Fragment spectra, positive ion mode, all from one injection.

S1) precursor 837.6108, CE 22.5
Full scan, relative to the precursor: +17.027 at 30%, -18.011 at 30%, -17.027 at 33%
91.054 1.6
109.102 1.1
147.047 1.3
150.001 1.2
184.073 100.0 [C5H15NO4P+]
185.077 27.3
186.077 16.7
551.648 1.3
651.532 2.7
652.538 29.2
653.548 10.3
666.494 1.5
837.605 7.5 [C47H86N2O8P+ (precursor)]
Best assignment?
Best ion formula, uncertain: C47H86N2O8P+. This ion alone may not settle the call. Retention 8.2 min.

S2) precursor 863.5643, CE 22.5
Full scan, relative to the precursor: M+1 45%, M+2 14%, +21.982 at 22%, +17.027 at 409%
67.057 1.1
67.060 2.9
71.086 1.9
81.070 5.4 [C6H9+]
85.101 1.6
94.099 1.5
95.086 7.5 [C7H11+]
97.101 2.3
109.101 5.8 [C8H13+]
123.117 1.8
137.133 1.3
174.837 1.5
179.179 1.3
184.073 29.0 [C9H12O4+•]
185.078 4.5
245.227 2.7
262.798 1.3
301.828 1.3
313.274 1.6
339.289 4.9 [C21H39O3+]
341.305 41.9 [C21H41O3+]
368.104 1.3
383.954 1.4
404.054 1.3
431.279 1.3
603.534 100.0 [C39H71O4+]
Which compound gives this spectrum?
A weak lead: PI 36:2, C45H83O13P, [M+H]+. Retention 8.2 min.

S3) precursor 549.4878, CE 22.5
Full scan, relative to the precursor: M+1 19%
81.070 8.9 [C6H9+]
95.085 13.3 [C7H11+]
121.101 13.0 [C9H13+]
146.845 9.7
306.878 9.3
313.276 17.8 [C19H37O3+]
330.993 8.7
347.725 10.1
549.487 100.0 [C35H65O4+ (precursor)]
What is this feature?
Ion C35H65O4+, likely [M+H-H2O]+ of C35H66O5; structure open. Likely class: Glycerolipids. A better scan would help confirm this. Retention 8.2 min.

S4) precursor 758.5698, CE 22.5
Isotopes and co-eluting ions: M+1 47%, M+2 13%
86.096 1.3
184.073 100.0 [C5H15NO4P+]
758.569 5.3 [C42H81NO8P+ (precursor)]
What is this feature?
Ion C42H81NO8P+, likely [M+H]+ of C42H80NO8P; structure open. Likely class: Glycerophospholipids. Retention 8.2 min.

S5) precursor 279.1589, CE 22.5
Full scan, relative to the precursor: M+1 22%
57.070 3.6
149.023 100.0 [C8H5O3+]
205.086 3.3
What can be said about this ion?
Ion C16H23O4+, likely [M+H]+ of C16H22O4; structure open. Likely class: Benzene and substituted derivatives. Retention 8.2 min.
Chance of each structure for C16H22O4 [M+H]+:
  44% Dibutyl phthalate, CCCCOC(=O)c1ccccc1C(=O)OCCCC
  10% Diisobutyl phthalate, CC(C)COC(=O)c1ccccc1C(=O)OCC(C)C
  6% Butyl isobutyl phthalate, CCCCOC(=O)c1ccccc1C(=O)OCC(C)C
  6% Octyl hydrogen phthalate, CCCCCCCCOC(=O)c1ccccc1C(=O)O
  34% none of these

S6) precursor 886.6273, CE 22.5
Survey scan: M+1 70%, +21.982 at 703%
86.097 2.2
184.073 100.0 [C5H15NO4P+]
283.021 2.1
361.376 1.7
785.577 2.0
886.622 2.5 [C52H89NO8P+ (precursor)]
Best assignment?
Ion C52H89NO8P+, likely [M+H]+ of C52H88NO8P; structure open. Likely class: Glycerophospholipids. Retention 8.2 min.

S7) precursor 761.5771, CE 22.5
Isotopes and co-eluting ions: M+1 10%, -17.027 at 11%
86.096 2.0
184.073 100.0 [C5H15NO4P+]
185.077 37.2
186.078 22.3
187.081 2.8
577.517 2.2
761.579 6.5 [C41H82N2O8P+ (precursor)]
Annotation?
Best ion formula, uncertain: C41H82N2O8P+. This ion alone may not settle the call. Retention 8.3 min.

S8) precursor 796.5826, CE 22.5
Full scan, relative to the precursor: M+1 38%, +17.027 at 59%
86.096 2.3
184.073 100.0 [C5H15NO4P+]
339.288 1.2
340.292 1.1
796.587 6.2 [C45H83NO8P+ (precursor)]
Identity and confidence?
Ion C45H83NO8P+, likely [M+H]+ of C45H82NO8P; structure open. Retention 8.3 min.

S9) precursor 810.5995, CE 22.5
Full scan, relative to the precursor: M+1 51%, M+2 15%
86.096 1.6
184.073 100.0 [C5H15NO4P+]
810.601 5.1 [C46H85NO8P+ (precursor)]
What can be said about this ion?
Ion C46H85NO8P+, likely [M+H]+ of C46H84NO8P; structure open. Retention 8.3 min.

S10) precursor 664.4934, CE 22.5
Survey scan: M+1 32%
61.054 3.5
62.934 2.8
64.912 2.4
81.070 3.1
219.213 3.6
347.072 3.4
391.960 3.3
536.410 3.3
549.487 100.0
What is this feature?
Best ion formula, uncertain: C35H71NO8P+. Likely class: Glycerophospholipids. Retention 8.3 min.

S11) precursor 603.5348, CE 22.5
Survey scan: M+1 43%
57.070 12.3 [C4H9+]
67.055 3.9 [C5H7+]
67.060 2.7
69.070 3.7 [C5H9+]
71.086 13.7 [C5H11+]
72.906 2.2
72.950 2.1
81.070 22.2 [C6H9+]
83.086 12.4 [C6H11+]
85.102 13.9 [C6H13+]
95.086 26.8 [C7H11+]
97.065 4.5 [C6H9O+]
97.102 10.9 [C7H13+]
109.102 13.5 [C8H13+]
111.117 2.9
120.080 2.6
121.101 4.8 [C9H13+]
123.117 11.0 [C9H15+]
128.135 3.0
137.133 5.5 [C10H17+]
149.133 2.9
208.186 2.5
245.228 12.1 [C18H29+]
267.270 3.9 [C18H35O+]
339.292 4.2
341.305 82.3 [C21H41O3+]
438.459 2.6
467.712 2.6
569.727 2.7
603.535 100.0 [C39H71O4+ (precursor)]
What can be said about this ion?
Ion C39H71O4+, likely [M+H-H2O]+ of C39H72O5; structure open. Likely class: Glycerolipids. Retention 8.3 min.

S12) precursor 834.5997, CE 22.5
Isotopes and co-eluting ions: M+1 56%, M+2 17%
86.096 2.4
184.073 100.0 [C5H15NO4P+]
834.599 6.1 [C48H85NO8P+ (precursor)]
Best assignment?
Likely the lipid PC 40:6 (C48H84NO8P, [M+H]+). Retention 8.3 min.

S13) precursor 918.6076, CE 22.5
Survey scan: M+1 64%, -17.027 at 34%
83.937 6.4
165.844 6.7
176.953 7.7
184.118 7.2
324.705 6.8
355.319 31.1 [C22H43O3+]
395.433 7.5
418.348 6.9 [C30H44N+]
641.553 100.0
873.270 7.8
Best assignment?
Best ion formula, uncertain: C48H89NO13P+. Retention 8.3 min.

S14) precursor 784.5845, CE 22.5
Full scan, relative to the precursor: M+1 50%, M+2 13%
86.096 1.4
184.073 100.0 [C5H15NO4P+]
784.585 5.3 [C44H83NO8P+ (precursor)]
Annotation?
Likely the lipid PC 36:3 (C44H82NO8P, [M+H]+). Retention 8.3 min.

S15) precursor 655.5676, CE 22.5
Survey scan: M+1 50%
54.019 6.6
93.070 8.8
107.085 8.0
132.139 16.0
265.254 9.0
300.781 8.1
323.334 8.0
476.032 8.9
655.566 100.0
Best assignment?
Best ion formula, uncertain: C43H75O4+. Retention 8.4 min.

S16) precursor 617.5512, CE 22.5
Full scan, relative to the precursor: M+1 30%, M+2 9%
57.070 6.5 [C4H9+]
81.070 8.4 [C6H9+]
83.086 6.7 [C6H11+]
95.086 10.6 [C7H11+]
163.823 7.4
517.438 7.7
526.894 6.8
533.141 6.4
617.548 100.0 [C40H73O4+ (precursor)]
What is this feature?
Best ion formula, uncertain: C40H73O4+. Retention 8.4 min.

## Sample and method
Organism: Homo sapiens
Instrument: Thermo Q Exactive Orbitrap
This injection: treatment: desaturase inhibitor; strain: HepG2; time: 24 h; method: Reversed phase; Acquity CSH C18 (100 x 2.1mm, 1.7um); material: HepG2 cells; variable: SDC_i
Study: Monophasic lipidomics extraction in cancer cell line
